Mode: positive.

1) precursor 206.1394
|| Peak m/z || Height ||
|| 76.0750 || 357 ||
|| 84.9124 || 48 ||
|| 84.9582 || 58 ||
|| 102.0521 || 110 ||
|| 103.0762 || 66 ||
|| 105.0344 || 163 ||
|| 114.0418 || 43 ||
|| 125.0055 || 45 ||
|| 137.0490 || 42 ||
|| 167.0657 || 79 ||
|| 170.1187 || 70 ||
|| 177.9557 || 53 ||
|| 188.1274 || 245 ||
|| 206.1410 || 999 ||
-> Neutral losses: 2 H2O to 170.1187. Low-mass fragments fit 103.0762 C5H11O2+. Formula: undetermined. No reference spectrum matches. It comes off at 2.4 min.

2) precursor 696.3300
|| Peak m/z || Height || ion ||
|| 84.0441 || 113 || C4H6NO+ ||
|| 86.0959 || 253 || C5H12N+ ||
|| 126.0559 || 648 || C6H8NO2+ ||
|| 138.0549 || 167 || C7H8NO2+ ||
|| 183.1132 || 188 || C9H15N2O2+ ||
|| 200.1419 || 360 ||  ||
|| 204.0879 || 167 ||  ||
|| 228.1360 || 666 ||  ||
|| 347.1927 || 840 || C14H27N4O6+ ||
|| 348.1918 || 123 || C18H26N3O4+ ||
|| 431.2160 || 177 || C18H31N4O8+ ||
|| 550.2726 || 999 ||  ||
|| 551.2755 || 244 ||  ||
|| 696.3318 || 140 || precursor ||
-> Ion C28H50N5O15+, likely [M+H]+ of C28H49N5O15; structure open. Confidence 0.78. It comes off at 2.5 min.
Structure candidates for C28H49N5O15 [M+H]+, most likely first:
CC(=O)NC1C(NC(=O)CC(N)C(=O)NC(CC(C)C)C(=O)NC(C(=O)O)C(C)OC2OC(C)C(O)C(O)C2O)OC(CO)C(O)C1O (in silico) (12%)
none of these (88%)

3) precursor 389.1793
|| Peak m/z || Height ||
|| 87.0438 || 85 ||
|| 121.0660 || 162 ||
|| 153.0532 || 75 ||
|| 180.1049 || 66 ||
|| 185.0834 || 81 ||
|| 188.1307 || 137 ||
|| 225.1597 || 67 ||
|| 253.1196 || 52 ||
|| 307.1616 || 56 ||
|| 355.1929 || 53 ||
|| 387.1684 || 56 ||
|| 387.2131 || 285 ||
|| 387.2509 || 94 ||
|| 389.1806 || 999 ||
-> Low-mass fragments fit 87.0438 C4H7O2+. Formula: undetermined. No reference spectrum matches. It comes off at 2.7 min.

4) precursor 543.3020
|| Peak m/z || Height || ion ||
|| 87.0441 || 465 || C4H7O2+ ||
|| 89.0599 || 862 || C4H9O2+ ||
|| 99.0443 || 409 || C5H7O2+ ||
|| 111.0440 || 315 || C6H7O2+ ||
|| 125.0590 || 159 ||  ||
|| 133.0868 || 999 || C6H13O3+ ||
|| 151.0986 || 138 ||  ||
|| 155.0704 || 469 || C8H11O3+ ||
|| 177.1142 || 292 ||  ||
|| 181.0512 || 285 ||  ||
|| 199.0968 || 154 || C10H15O4+ ||
|| 305.1649 || 141 ||  ||
|| 541.2656 || 708 ||  ||
|| 543.3027 || 317 || precursor ||
-> Ion C24H47O13+, likely [M+H]+ of C24H46O13; structure open. Confidence 0.76. It comes off at 2.8 min.

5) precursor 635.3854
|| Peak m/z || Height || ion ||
|| 87.0445 || 149 || C4H7O2+ ||
|| 89.0597 || 988 || C4H9O2+ (piece *CCOCCO) ||
|| 90.0638 || 49 ||  ||
|| 107.0714 || 32 ||  ||
|| 117.0907 || 33 ||  ||
|| 131.0701 || 86 || C6H11O3+ ||
|| 133.0867 || 999 || C6H13O3+ (piece *CCOCCOCCO) ||
|| 134.0900 || 65 ||  ||
|| 175.0968 || 60 || C8H15O4+ ||
|| 177.1131 || 519 || C8H17O4+ (piece *CCOCCOCCOCCO) ||
|| 178.1171 || 37 ||  ||
|| 221.1388 || 95 || C10H21O5+ (piece *CCOCCOCCOCCOCCO) ||
|| 265.1668 || 49 ||  ||
|| 635.3837 || 86 || precursor ||
-> [M+H]+ of C28H58O15, probably HO-PEG14-OH, OCCOCCOCCOCCOCCOCCOCCOCCOCCOCCOCCOCCOCCOCCO. Confidence 0.81. It comes off at 2.8 min.
Structure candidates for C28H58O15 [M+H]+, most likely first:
HO-PEG14-OH, OCCOCCOCCOCCOCCOCCOCCOCCOCCOCCOCCOCCOCCOCCO (81%)
none of these (19%)

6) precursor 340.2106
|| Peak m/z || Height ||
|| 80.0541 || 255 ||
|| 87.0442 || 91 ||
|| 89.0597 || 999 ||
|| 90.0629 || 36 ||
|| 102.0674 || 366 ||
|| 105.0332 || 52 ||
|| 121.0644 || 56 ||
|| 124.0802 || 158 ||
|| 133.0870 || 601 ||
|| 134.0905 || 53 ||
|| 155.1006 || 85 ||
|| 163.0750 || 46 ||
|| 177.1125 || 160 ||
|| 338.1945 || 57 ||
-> Low-mass fragments fit 133.0870 C6H13O3+, 89.0597 C4H9O2+, 87.0442 C4H7O2+. Formula: undetermined. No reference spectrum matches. It comes off at 2.9 min.

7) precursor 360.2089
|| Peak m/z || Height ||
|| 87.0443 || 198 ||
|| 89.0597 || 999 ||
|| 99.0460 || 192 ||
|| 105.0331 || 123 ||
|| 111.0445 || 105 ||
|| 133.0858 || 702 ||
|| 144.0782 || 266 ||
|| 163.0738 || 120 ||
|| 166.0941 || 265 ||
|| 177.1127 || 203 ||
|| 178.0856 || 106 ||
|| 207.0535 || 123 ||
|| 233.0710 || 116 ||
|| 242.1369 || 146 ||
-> Low-mass fragments fit 111.0445 C6H7O2+, 89.0597 C4H9O2+, 87.0443 C4H7O2+. Formula: undetermined. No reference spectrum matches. It comes off at 2.9 min.

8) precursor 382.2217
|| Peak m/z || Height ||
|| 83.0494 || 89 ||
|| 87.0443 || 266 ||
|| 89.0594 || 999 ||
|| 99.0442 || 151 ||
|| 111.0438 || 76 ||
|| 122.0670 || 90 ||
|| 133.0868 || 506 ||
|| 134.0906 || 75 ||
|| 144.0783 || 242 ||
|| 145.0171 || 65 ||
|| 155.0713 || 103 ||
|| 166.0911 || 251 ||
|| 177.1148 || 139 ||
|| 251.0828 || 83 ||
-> Low-mass fragments fit 155.0713 C8H11O3+, 133.0868 C6H13O3+, 99.0442 C5H7O2+, 89.0594 C4H9O2+, 87.0443 C4H7O2+, 83.0494 C5H7O+. Formula: undetermined. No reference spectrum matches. It comes off at 2.9 min.

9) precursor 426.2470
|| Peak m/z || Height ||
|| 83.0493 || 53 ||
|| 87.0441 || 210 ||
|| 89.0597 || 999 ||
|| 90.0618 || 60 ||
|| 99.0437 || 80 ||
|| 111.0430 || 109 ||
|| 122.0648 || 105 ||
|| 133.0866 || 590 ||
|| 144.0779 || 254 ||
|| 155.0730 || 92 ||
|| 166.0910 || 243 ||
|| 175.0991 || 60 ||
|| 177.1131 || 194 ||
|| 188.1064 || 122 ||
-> Low-mass fragments fit 133.0866 C6H13O3+, 89.0597 C4H9O2+, 87.0441 C4H7O2+, 83.0493 C5H7O+. Formula: undetermined. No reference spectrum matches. It comes off at 2.9 min.

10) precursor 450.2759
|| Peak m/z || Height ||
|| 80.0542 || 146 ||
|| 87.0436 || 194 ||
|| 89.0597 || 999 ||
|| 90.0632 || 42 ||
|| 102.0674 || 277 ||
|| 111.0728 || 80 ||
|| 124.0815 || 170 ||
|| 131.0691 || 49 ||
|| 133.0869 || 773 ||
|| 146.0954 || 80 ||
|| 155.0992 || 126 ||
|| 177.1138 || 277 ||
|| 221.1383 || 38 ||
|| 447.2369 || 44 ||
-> Low-mass fragments fit 133.0869 C6H13O3+, 89.0597 C4H9O2+. Formula: undetermined. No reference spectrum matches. It comes off at 3.0 min.

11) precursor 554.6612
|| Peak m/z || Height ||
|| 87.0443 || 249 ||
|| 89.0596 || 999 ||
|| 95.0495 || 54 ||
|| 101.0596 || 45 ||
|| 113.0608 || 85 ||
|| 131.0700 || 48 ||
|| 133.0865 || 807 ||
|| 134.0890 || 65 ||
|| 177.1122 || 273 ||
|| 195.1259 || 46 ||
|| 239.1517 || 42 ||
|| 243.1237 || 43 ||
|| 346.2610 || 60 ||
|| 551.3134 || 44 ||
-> Low-mass fragments fit 133.0865 C6H13O3+, 95.0495 C6H7O+, 89.0596 C4H9O2+, 87.0443 C4H7O2+. Formula: undetermined. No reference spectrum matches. It comes off at 3.1 min.

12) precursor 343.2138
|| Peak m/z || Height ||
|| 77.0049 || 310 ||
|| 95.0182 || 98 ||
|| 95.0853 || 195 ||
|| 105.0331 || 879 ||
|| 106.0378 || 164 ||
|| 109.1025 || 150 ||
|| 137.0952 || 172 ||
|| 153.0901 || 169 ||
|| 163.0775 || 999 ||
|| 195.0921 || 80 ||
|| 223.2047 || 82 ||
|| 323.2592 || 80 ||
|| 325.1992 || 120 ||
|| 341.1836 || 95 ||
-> Low-mass fragments fit 95.0853 C7H11+. Formula: undetermined. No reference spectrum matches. It comes off at 4.5 min.

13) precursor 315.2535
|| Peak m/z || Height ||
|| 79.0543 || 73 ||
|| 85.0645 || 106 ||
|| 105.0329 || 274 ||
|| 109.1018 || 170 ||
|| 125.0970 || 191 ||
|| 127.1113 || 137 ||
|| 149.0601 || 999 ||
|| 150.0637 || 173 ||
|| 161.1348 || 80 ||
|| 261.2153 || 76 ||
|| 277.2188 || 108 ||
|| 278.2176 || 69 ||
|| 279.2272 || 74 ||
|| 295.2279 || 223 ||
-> Ion formula probably C18H35O4+. It comes off at 4.5 min.

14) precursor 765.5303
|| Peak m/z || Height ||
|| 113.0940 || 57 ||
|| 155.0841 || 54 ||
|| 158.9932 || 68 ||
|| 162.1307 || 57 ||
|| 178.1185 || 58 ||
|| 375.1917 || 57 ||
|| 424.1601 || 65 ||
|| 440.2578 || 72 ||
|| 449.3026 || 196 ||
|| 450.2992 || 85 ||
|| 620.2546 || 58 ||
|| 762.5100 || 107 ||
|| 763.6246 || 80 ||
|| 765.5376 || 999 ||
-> Formula: undetermined. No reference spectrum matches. It comes off at 6.7 min.

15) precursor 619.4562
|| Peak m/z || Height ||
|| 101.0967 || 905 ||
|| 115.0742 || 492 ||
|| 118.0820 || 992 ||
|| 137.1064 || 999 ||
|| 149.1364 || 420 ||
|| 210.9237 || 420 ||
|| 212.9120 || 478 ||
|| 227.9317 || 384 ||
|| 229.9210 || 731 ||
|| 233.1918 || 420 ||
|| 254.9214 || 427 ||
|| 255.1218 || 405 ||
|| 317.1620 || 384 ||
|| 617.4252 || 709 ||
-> Low-mass fragments fit 101.0967 C6H13O+. Formula: undetermined. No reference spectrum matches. It comes off at 7.4 min.

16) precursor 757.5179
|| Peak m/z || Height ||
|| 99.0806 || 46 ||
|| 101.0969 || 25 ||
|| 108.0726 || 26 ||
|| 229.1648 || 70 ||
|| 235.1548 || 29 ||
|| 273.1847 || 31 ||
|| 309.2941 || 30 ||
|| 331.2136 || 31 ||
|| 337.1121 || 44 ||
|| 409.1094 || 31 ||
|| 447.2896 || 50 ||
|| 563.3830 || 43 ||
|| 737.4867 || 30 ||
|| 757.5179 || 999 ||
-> Low-mass fragments fit 101.0969 C6H13O+, 99.0806 C6H11O+. Formula: undetermined. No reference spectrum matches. It comes off at 8.2 min.

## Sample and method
Organism: Homo sapiens
Instrument: maXis
Extract: ethanol extraction
Material: stool
Recent antibiotic use: <1 week
Dataset: CMI - UVA Fecal Metabolomics 10.11.2018
